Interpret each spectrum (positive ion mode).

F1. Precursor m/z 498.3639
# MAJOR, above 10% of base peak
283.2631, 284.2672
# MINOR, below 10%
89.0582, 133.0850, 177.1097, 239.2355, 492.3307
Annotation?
Tentative composition C24H52NO9+. The call may need more than this one scan. Some main peaks are unassigned, so the spectrum may be mixed. Retention time: 7.3 min.

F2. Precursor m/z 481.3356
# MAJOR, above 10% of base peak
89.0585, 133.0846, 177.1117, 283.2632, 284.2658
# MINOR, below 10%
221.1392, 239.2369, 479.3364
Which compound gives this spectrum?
Formula candidates: C24H49O9+ (score 0.51, explains 71%). Top candidate: [M+H]+ of C24H48O9. Under C24H49O9+: fragment formulas: 283.2632 C18H35O2+, 239.2369 C16H31O+, 221.1392 C10H21O5+, 133.0846 C6H13O3+, 89.0585 C4H9O2+. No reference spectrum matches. Retention time: 7.4 min.

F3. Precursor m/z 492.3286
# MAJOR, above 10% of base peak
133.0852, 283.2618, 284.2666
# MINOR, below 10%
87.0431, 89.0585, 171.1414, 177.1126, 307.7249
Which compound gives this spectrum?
Tentative composition C28H46NO6+. This scan alone may not settle the call. Retention time: 7.4 min.
Fragment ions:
  283.2618 C18H35O2+

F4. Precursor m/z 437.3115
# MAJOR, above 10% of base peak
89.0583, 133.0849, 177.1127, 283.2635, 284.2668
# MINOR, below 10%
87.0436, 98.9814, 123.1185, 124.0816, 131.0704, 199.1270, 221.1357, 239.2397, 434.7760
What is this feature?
Formula candidates: C22H45O8+ (score 0.27, explains 46%). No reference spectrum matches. Retention time: 7.4 min.

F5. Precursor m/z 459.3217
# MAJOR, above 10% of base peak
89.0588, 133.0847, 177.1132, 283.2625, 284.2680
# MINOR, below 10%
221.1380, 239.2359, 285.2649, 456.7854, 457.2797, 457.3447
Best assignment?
Tentative composition C27H43N2O4+. This scan alone may not settle the call. Retention time: 7.4 min.
Fragment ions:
  239.2359 C16H31O+
  283.2625 C18H35O2+

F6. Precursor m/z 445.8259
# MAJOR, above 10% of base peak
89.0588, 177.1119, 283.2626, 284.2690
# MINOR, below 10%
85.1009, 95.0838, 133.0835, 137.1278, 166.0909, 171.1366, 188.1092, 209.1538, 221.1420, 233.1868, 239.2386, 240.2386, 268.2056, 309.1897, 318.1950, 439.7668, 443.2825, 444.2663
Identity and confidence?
By mass alone: 89.0588 C4H9O2+, 85.1009 C6H13+. Often a marker: 89.0588 (polyethylene glycol unit); isomers are possible. No formula scored well. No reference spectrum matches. Retention time: 7.4 min.

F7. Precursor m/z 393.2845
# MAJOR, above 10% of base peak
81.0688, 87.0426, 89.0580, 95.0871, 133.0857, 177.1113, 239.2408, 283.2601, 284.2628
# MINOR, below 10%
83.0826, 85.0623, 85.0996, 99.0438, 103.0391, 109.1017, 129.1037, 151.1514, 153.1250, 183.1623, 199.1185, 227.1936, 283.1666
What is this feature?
By mass alone: 109.1017 C8H13+, 103.0391 C4H7O3+. No formula scored well. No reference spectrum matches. Retention time: 7.4 min.

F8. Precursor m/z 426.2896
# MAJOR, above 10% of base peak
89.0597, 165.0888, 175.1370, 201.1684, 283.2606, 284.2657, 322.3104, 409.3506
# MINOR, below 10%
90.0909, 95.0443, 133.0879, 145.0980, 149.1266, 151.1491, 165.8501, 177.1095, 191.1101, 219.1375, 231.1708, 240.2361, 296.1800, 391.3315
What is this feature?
By mass alone: 90.0909 C4H12NO+, 89.0597 C4H9O2+. Often a marker: 89.0597 (polyethylene glycol unit); isomers are possible. No formula scored well. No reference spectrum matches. Retention time: 7.4 min.

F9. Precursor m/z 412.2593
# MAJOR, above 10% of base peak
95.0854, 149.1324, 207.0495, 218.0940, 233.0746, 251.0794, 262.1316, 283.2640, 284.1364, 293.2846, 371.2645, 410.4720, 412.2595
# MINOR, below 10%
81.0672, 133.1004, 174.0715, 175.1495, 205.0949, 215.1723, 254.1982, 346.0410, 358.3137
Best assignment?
By mass alone: 149.1324 C11H17+, 133.1004 C10H13+, 95.0854 C7H11+. No formula scored well. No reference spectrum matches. Retention time: 7.4 min.

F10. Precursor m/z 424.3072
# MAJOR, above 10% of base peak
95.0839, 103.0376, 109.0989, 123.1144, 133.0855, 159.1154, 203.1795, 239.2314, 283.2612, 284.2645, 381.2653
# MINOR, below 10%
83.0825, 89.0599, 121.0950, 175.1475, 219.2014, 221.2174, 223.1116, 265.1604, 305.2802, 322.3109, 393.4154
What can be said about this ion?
Tentative composition C24H42NO5+. This scan alone may not settle the call. Retention time: 7.4 min.
Fragment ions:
  175.1475 C13H19+
  203.1795 C15H23+
  223.1116 C16H15O+
  283.2612 C18H35O2+
  322.3109 C21H40NO+

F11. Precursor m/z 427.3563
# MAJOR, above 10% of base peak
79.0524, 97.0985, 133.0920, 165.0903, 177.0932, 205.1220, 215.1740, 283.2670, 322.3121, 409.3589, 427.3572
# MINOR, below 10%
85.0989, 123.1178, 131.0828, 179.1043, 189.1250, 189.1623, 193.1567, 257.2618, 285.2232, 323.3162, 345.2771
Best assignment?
Tentative composition C29H47O2+. Retention time: 7.5 min.

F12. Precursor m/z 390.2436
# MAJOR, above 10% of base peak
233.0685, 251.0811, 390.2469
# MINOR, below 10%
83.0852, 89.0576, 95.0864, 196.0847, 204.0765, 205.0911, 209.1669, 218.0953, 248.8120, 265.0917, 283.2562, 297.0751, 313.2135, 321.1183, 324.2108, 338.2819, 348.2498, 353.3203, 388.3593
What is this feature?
Tentative composition C23H36NO2S+. This scan alone may not settle the call. Retention time: 7.5 min.

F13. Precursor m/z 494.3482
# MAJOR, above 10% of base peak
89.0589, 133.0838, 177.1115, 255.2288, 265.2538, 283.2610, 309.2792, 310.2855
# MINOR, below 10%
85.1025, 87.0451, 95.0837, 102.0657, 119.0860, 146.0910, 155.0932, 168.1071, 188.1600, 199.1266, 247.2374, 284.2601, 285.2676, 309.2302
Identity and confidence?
Tentative composition C28H48NO6+. This scan alone may not settle the call. Retention time: 7.5 min.
Fragment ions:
  119.0860 C9H11+
  283.2610 C18H35O2+
  309.2792 C20H37O2+

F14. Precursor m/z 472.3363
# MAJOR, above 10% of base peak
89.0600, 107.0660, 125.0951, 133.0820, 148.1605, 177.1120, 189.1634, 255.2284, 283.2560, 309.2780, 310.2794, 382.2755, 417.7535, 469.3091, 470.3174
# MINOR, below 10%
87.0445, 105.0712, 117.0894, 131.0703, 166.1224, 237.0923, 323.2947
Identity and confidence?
By mass alone: 131.0703 C6H11O3+, 89.0600 C4H9O2+, 87.0445 C4H7O2+. Often a marker: 89.0600 (polyethylene glycol unit); isomers are possible. No formula scored well. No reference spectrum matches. Retention time: 7.5 min.

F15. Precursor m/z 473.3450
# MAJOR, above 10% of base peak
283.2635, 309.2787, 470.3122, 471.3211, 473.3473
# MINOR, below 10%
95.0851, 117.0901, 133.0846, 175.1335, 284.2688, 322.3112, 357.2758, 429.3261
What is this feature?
Tentative composition C26H49O7+. This scan alone may not settle the call. Retention time: 7.5 min.
Fragment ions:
  95.0851 C7H11+
  117.0901 C6H13O2+
  283.2635 C18H35O2+
  309.2787 C20H37O2+
  473.3473 C26H49O7+ precursor
Candidates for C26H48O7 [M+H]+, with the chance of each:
  6-[2-(2-hexadecanoyloxyethoxy)ethoxy]-6-oxohexanoic acid, CCCCCCCCCCCCCCCC(=O)OCCOCCOC(=O)CCCCC(=O)O (in silico), p=6%
  bkos#36, CC1OC(OCCCCCCCCCCCCCCCCCC(=O)CC(=O)O)C(O)CC1O, p=4%
  other, p=90%

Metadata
Species: Homo sapiens
Mass spectrometer: maXis
Study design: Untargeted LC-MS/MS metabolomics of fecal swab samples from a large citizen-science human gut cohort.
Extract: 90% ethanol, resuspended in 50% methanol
Clinical group: unhealthy (not otherwise specified)
Material: feces
Data set: AmericanGut3K dataset
Tags: Fecal
